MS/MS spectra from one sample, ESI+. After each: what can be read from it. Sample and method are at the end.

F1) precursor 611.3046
58.036 4
107.085 5 C8H11+
117.072 5
125.098 4
135.079 5 C7H12NaO+
151.077 5
157.084 8 C6H14NaO3+
157.130 4
181.121 4 C9H18NaO2+
197.078 15 C8H14NaO4+
211.092 5
213.118 5
227.131 7
235.095 5
239.092 4 C12H15O5+
249.119 5
267.111 4
279.167 5
309.165 4 C24H21+
311.143 4 C23H19O+
324.102 4
328.188 4 C17H28O6+•
367.211 4
401.216 4
423.197 36 C20H32NaO8+
424.205 12 C20H33NaO8+•
437.216 18
437.268 7
438.222 7
449.242 4
608.328 6
608.390 7
609.320 4
609.358 7
609.407 5
611.304 100 C29H48NaO12+ precursor
Tentative composition C29H48NaO12+. Elutes at 298 s.

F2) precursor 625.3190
105.034 14 C7H5O+
105.067 18
109.100 19 C8H13+
121.100 24 C9H13+
135.083 21
149.094 15 C8H14NaO+
163.077 14
203.116 14
204.134 13
207.148 15
209.122 15
211.095 31 C9H16NaO4+
227.128 19 C12H19O4+
233.063 13 C7H14NaO7+
235.153 15 C11H23O5+
273.144 16
306.195 14
315.150 14
336.213 14
361.196 19
387.199 15
405.116 15
407.227 16
415.237 15
419.282 15
436.886 14
437.213 87 C21H34NaO8+
438.220 23 C21H35NaO8+•
439.229 20 C21H36NaO8+
457.260 14 C27H37O6+
469.247 14
565.306 15
607.373 20
623.308 39
623.362 21
625.323 100 C30H50NaO12+ precursor
Tentative composition C30H50NaO12+. A better scan would help confirm this. Elutes at 308 s.

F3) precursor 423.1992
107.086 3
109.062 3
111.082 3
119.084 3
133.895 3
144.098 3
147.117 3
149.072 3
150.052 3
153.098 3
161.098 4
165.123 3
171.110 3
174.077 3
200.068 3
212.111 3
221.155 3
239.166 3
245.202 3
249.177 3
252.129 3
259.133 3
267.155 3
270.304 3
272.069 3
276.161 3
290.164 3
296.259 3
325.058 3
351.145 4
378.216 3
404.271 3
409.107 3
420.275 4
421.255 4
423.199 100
Tentative composition C20H32NaO8+. This ion alone may not settle the call. Elutes at 299 s.

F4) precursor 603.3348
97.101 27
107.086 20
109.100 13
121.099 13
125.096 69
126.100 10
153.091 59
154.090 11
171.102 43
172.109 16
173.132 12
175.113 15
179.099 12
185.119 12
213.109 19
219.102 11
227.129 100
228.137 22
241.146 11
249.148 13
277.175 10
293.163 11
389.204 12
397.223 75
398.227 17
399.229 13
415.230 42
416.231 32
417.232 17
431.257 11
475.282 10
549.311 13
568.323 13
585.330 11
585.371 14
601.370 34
Composition C30H51O12+; not identified further. A better scan would help confirm this. Elutes at 308 s.

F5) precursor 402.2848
81.879 12
96.885 12
102.054 24 C4H8NO2+
110.843 14
116.071 15 C5H10NO2+
117.071 12 C9H9+
121.107 12
123.045 11 C7H7O2+
129.070 11 C10H9+
141.844 11
153.103 11
158.115 17
172.050 12
172.087 12
174.077 100 C7H12NO4+
174.107 11
175.087 12
183.128 17
185.060 13 C12H9O2+
213.039 13
214.068 22
217.049 16
227.124 12
230.139 96 C11H20NO4+
250.052 12
252.925 12
259.165 11
275.183 11 C14H27O5+
286.200 42 C15H28NO4+
287.199 21 C19H27O2+
297.098 13
333.178 12
335.189 12
342.264 20 C19H36NO4+ loss of C2H4O2
342.324 15
361.260 12 C19H37O6+ loss of C2H3N
Ion C21H40NO6+, likely [M+H]+ of C21H39NO6; structure open. Elutes at 290 s.

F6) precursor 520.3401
98.985 8
99.048 4
108.975 4
109.104 5
121.102 7 C9H13+
125.000 24 C2H6O4P+
134.106 5
149.058 5
149.096 6 C10H13O+
166.061 6
173.092 4
173.134 6
184.074 100 C5H15NO4P+
185.078 9
189.106 5
225.076 4
236.136 5
249.107 6
275.127 5 C16H19O4+
279.163 5
294.157 4
303.165 5
311.224 5
331.169 5
337.109 8
338.114 6
347.207 6
361.196 8
393.223 5
401.252 5
418.256 4
502.337 6
517.321 11
517.382 5
518.371 9
520.334 14 C26H51NO7P+ precursor
Tentatively the lipid LPC 18:2 (C26H50NO7P, [M+H]+). Elutes at 322 s.

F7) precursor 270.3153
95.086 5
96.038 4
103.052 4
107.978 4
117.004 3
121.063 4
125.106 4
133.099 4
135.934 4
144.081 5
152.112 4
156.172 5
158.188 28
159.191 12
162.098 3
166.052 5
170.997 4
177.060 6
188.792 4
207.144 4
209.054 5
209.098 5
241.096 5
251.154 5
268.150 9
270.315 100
Tentative composition C18H40N+. Elutes at 315 s.

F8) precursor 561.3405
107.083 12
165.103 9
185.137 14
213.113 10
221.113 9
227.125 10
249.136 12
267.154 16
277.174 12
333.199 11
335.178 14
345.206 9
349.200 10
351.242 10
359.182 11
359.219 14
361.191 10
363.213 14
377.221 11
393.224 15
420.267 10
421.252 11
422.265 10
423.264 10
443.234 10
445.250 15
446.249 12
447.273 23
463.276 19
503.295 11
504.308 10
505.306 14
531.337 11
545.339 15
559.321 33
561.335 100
Tentative composition C30H50NaO8+. This ion alone may not settle the call. Elutes at 291 s.

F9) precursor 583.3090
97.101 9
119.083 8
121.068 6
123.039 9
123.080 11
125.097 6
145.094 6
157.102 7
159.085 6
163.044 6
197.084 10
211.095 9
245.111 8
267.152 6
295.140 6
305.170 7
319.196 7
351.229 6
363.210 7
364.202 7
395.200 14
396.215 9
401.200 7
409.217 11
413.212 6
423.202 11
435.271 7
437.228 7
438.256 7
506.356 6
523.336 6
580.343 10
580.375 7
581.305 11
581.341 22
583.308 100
Tentative composition C28H48NaO11+. This ion alone may not settle the call. Elutes at 293 s.

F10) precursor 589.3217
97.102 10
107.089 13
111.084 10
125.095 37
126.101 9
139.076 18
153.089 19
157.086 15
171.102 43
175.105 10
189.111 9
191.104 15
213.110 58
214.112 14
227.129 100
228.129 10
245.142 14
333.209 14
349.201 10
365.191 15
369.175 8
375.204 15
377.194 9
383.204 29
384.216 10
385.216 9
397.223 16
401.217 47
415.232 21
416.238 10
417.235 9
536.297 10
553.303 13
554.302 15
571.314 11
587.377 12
Composition C29H49O12+; not identified further. A better scan would help confirm this. Elutes at 298 s.

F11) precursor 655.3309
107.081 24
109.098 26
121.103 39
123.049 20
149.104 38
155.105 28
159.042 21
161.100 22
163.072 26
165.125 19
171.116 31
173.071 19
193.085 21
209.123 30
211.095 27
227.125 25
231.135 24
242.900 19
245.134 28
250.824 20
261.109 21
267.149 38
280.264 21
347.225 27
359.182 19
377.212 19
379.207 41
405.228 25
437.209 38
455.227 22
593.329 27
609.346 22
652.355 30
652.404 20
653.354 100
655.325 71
By mass alone: 171.116 C13H15+, 107.081 C3H11N2O2+. No formula scored well. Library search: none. Elutes at 295 s.

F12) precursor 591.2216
115.053 13 C9H7+
122.037 16
129.075 13
135.084 18
137.059 100 C8H9O2+
138.061 13
151.033 16
151.078 12
157.066 34
159.080 12 C11H11O+
161.064 18
163.112 12 C11H15O+
171.079 13
174.067 12 C11H10O2+•
175.074 69 C9H12NaO2+
177.055 14 C10H9O3+
188.079 22
189.091 38 C12H13O2+
193.122 14 C12H17O2+
201.052 14 C10H10NaO3+
203.108 23 C13H15O2+
203.135 19
205.049 67 C11H9O4+
207.056 19
245.137 13
247.060 32 C13H11O5+
249.146 14 C13H22NaO3+
333.164 12
337.197 14
347.179 12
533.372 15
545.375 14
588.346 13
588.407 24
589.318 34
589.383 26
Tentative composition C31H36NaO10+. A better scan would help confirm this. Elutes at 305 s.

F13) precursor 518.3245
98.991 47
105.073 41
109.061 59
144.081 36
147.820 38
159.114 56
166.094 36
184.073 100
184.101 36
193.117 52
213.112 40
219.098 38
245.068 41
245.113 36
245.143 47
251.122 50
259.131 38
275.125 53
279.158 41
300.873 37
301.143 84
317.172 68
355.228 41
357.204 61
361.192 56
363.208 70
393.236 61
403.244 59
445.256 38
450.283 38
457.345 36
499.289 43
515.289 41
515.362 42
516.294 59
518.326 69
Tentative composition C26H49NO7P+. A better scan would help confirm this. Elutes at 313 s.

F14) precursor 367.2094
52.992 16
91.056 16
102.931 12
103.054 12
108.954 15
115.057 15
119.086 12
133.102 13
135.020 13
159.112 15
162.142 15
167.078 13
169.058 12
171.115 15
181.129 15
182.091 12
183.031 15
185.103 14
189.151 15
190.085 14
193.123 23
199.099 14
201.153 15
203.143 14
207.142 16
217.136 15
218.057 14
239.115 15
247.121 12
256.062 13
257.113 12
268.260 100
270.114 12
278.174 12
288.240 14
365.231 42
By mass alone: 133.102 C10H13+, 119.086 C9H11+, 103.054 C8H7+. No formula scored well. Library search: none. Elutes at 304 s.

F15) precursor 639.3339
50.895 12
64.896 10
122.060 10
133.104 15
165.092 12 C10H13O2+
171.100 14 C7H16NaO3+
184.068 10
209.139 11 C9H21O5+
211.096 15 C11H15O4+
211.119 12 C8H19O6+
215.140 14 C13H20NaO+
225.104 12
241.142 10 C11H22NaO4+
263.126 13
268.147 16 C18H20O2+•
305.167 10
311.104 10
331.191 23 C20H27O4+
331.224 14 C19H32NaO3+
335.217 10
358.087 10
393.228 13 C22H33O6+
411.197 12 C19H32NaO8+
429.248 12
437.215 12
438.213 16
451.228 42 C22H36NaO8+
452.233 18
577.305 13
581.240 13
620.834 10
635.304 10
636.365 13
637.316 28
637.376 31
639.334 100 C31H52NaO12+ precursor
Tentative composition C31H52NaO12+. This ion alone may not settle the call. Elutes at 315 s.

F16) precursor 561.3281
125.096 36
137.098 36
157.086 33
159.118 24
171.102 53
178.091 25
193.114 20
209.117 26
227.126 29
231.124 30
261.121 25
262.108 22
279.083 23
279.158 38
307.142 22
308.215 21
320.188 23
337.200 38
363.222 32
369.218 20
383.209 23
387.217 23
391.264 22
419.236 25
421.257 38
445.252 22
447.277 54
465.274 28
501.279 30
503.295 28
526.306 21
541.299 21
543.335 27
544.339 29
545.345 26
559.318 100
By mass alone: 171.102 C9H15O3+, 157.086 C8H13O3+, 125.096 C8H13O+. No formula scored well. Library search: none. Elutes at 294 s.

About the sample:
Species named by the depositors: Homo sapiens
Acquired on: maXis
Study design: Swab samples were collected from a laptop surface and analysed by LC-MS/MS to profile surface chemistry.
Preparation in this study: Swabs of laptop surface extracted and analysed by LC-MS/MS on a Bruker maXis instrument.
Sample: material: laptop surface swab; setting: laptop surface
Data set: laptop v3
